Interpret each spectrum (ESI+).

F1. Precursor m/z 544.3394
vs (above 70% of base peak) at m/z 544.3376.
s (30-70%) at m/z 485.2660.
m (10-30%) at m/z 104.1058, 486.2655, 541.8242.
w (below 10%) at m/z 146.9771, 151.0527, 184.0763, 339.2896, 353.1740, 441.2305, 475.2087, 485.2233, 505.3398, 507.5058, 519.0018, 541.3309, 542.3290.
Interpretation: Ion formula probably C26H52NNaO7P+. This ion alone may not settle the call. Eluted at 4.6 min.

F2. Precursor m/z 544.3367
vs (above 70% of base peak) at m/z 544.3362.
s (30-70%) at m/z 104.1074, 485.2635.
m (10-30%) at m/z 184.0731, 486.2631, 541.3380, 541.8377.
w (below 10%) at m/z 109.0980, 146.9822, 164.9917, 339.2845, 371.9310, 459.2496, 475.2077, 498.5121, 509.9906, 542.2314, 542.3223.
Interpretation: Likely the lipid LPC 18:1 (C26H52NO7P, [M+Na]+). (p = 0.75). Eluted at 4.6 min.
Peaks:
104.1074 = C5H14NO+
146.9822 = C4H4O4P+
164.9917 = C2H7NaO5P+
485.2635 = C23H43NaO7P+ loss of C3H9N
544.3362 = precursor

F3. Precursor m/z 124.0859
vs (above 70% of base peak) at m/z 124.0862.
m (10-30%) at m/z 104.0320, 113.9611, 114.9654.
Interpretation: Composition C6H10N3+; not identified further. This scan alone may not settle the call. Eluted at 4.6 min.

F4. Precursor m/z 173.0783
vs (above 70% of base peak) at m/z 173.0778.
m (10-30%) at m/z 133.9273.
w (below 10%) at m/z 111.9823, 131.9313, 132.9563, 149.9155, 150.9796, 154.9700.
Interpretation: Ion formula probably C6H14NaO4+. This ion alone may not settle the call. Eluted at 4.7 min.

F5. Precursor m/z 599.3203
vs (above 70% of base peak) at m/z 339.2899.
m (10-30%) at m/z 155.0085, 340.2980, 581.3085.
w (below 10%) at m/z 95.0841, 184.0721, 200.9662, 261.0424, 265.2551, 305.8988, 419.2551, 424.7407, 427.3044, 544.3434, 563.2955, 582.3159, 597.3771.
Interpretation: Ion formula probably C27H52O12P+. Eluted at 4.7 min.

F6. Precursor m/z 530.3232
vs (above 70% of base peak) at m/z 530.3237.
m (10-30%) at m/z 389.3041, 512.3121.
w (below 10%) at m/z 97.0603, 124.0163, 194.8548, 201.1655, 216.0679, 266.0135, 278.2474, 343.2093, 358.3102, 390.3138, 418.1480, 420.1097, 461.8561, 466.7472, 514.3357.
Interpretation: Likely the lipid LPE 22:4 (C27H48NO7P, [M+H]+). (p = 0.75). Eluted at 4.7 min.
Peaks:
278.2474 = C18H32NO+
358.3102 = C24H40NO+
389.3041 = C25H41O3+
512.3121 = C27H47NO6P+ loss of H2O
530.3237 = precursor

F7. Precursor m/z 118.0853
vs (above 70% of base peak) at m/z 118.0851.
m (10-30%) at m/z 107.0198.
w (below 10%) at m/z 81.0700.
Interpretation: Ion formula probably C5H12NO2+. This scan alone may not settle the call. Eluted at 4.7 min.

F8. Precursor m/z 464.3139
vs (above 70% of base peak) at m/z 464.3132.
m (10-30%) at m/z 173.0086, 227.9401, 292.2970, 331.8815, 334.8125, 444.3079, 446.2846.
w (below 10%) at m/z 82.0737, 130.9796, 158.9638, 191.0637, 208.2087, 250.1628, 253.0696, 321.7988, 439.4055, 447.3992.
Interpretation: Ion formula probably C23H47NO6P+. This scan alone may not settle the call. Eluted at 4.8 min.

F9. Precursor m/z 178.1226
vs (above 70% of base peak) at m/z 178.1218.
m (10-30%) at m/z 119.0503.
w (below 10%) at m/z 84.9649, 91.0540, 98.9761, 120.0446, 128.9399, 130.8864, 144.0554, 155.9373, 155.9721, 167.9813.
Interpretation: Ion formula probably C11H16NO+. Eluted at 4.8 min.

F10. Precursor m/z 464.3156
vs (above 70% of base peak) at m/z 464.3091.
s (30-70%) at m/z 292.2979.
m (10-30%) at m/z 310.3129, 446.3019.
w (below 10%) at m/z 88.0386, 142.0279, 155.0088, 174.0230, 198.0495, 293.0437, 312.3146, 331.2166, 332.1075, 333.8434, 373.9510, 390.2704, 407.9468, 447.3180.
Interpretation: Composition C23H47NO6P+; not identified further. This scan alone may not settle the call. Eluted at 4.8 min.

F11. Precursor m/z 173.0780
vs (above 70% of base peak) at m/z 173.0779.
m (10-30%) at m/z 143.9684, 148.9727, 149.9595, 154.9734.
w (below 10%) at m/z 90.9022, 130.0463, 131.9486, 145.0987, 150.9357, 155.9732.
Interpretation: Ion formula probably C6H14NaO4+. This ion alone may not settle the call. Eluted at 4.8 min.

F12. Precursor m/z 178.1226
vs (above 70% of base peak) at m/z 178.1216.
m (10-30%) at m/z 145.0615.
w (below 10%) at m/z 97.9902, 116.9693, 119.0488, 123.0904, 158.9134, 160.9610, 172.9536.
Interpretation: Composition C11H16NO+; not identified further. This scan alone may not settle the call. Eluted at 4.8 min.

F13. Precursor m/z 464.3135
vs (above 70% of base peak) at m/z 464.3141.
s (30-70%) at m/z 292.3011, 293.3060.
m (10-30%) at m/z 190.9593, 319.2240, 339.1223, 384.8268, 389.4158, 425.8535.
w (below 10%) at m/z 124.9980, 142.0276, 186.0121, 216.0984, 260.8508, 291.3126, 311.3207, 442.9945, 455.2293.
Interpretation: Composition C23H47NO6P+; not identified further. This scan alone may not settle the call. Eluted at 4.8 min.

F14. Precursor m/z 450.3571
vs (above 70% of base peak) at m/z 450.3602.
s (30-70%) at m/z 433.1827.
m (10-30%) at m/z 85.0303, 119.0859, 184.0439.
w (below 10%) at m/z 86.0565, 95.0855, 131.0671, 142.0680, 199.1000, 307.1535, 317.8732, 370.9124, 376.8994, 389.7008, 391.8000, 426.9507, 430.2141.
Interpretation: By mass alone: 95.0855 C7H11+. Eluted at 4.8 min.

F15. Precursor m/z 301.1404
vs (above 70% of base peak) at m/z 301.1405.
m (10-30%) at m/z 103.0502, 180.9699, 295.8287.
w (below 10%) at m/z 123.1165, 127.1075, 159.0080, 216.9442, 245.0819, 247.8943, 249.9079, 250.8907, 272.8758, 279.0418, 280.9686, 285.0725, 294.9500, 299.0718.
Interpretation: Ion formula probably C16H22NaO4+. Eluted at 5.0 min.

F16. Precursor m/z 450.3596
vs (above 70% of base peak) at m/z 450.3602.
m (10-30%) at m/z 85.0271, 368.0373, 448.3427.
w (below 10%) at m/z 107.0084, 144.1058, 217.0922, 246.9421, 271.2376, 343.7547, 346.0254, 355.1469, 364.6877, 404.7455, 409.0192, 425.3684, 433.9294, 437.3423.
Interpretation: Unassigned. Eluted at 5.0 min.

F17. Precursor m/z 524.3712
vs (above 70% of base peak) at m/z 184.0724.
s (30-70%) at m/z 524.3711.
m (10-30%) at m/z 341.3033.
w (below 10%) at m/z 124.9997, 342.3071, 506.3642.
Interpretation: Composition C26H55NO7P+; not identified further. Likely class: Glycerophospholipids. This scan alone may not settle the call. (p = 0.98). Eluted at 5.2 min.
Peaks:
124.9997 = C2H6O4P+
184.0724 = C5H15NO4P+
341.3033 = C21H41O3+
524.3711 = precursor

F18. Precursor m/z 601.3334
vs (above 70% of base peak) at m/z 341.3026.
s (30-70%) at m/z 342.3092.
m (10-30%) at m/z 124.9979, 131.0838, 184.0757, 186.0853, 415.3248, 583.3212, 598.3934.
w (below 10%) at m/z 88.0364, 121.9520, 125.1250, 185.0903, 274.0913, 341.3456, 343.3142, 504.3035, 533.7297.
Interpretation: A weak lead: LPI 18:0, C27H53O12P, [M+H]+. (p = 0.65). Eluted at 5.2 min.
Peaks:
124.9979 = C2H6O4P+
131.0838 = C10H11+
341.3026 = C21H41O3+
583.3212 = C27H52O11P+ loss of H2O

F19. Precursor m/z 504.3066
vs (above 70% of base peak) at m/z 461.2641, 504.3069.
m (10-30%) at m/z 341.3053, 462.2634.
w (below 10%) at m/z 120.9659, 176.0998, 232.0096, 260.1454, 381.2977, 382.3058, 400.7343, 419.9846, 429.1803, 444.1026, 445.2448, 463.2649, 479.9134, 502.3693.
Interpretation: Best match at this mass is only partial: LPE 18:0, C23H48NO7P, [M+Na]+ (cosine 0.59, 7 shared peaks). Eluted at 5.2 min.

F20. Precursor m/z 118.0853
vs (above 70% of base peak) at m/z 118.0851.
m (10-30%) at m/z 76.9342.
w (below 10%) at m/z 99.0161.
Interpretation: Ion formula probably C5H12NO2+. This scan alone may not settle the call. Eluted at 5.3 min.

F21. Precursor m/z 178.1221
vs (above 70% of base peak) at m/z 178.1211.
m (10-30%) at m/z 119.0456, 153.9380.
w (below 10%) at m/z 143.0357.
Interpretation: Ion formula probably C11H16NO+. Eluted at 5.3 min.

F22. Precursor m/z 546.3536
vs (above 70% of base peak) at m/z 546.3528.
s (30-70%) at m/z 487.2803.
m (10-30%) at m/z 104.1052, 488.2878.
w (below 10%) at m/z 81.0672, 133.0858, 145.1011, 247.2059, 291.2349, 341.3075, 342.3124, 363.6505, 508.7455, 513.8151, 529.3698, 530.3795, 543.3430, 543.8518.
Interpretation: Ion formula probably C26H54NNaO7P+. Eluted at 5.3 min.

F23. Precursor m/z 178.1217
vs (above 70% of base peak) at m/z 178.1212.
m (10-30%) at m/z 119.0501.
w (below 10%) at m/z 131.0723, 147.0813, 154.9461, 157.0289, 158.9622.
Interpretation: Ion formula probably C11H16NO+. This scan alone may not settle the call. Eluted at 5.3 min.

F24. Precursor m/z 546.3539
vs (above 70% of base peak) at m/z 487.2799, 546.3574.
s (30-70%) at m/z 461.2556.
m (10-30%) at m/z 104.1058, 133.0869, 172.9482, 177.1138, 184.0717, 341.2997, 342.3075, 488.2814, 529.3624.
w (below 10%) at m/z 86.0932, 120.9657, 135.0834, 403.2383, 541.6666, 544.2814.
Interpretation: Mass differences fit C3H9N to 487.2799. By mass alone: 104.1058 C5H14NO+. Possible markers: 104.1058 (choline). Eluted at 5.4 min.

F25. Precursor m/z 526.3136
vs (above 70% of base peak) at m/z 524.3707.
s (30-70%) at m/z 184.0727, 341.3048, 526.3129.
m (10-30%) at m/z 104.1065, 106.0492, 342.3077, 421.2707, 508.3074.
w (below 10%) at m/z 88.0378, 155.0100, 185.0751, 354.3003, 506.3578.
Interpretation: Composition C24H49NO9P+; not identified further. Likely class: Glycerophospholipids. (p = 1.00). Eluted at 5.4 min.
Peaks:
88.0378 = C3H6NO2+
104.1065 = C5H14NO+
106.0492 = C3H8NO3+
155.0100 = C3H8O5P+
184.0727 = C5H15NO4P+
341.3048 = C21H41O3+
354.3003 = C21H40NO3+
421.2707 = C21H42O6P+
526.3129 = precursor

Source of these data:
Organism: Mus musculus
Instrument: maXis
Sample metadata: health: autism spectrum disorder model
Data set: CalTech murine model autism study 1st set
Tags: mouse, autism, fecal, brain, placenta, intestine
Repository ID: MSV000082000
